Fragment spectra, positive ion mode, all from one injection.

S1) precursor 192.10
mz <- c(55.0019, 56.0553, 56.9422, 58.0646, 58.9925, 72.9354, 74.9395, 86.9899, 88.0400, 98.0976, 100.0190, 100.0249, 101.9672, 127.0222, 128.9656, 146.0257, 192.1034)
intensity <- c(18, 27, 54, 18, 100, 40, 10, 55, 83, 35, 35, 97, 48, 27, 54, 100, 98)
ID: Likely inorganic or metal-containing ion. A better scan would help confirm this. tR 1.6 min.

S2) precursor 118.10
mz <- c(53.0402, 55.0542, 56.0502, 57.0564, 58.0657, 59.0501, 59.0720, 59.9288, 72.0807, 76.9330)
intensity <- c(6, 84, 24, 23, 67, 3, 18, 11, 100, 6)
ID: No confident match or formula. tR 1.6 min.

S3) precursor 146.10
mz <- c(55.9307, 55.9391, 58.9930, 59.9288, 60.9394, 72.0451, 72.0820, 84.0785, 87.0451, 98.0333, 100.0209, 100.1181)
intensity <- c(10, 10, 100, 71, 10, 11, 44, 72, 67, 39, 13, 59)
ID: Likely inorganic or metal-containing ion. A better scan would help confirm this. tR 1.6 min.

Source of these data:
Sample origin: Mus musculus
Mass spectrometer: ABI Sciex 5600 TripleTOF
Genotype: wild type
Material: serum
Treatment: none (chow diet)
Sample: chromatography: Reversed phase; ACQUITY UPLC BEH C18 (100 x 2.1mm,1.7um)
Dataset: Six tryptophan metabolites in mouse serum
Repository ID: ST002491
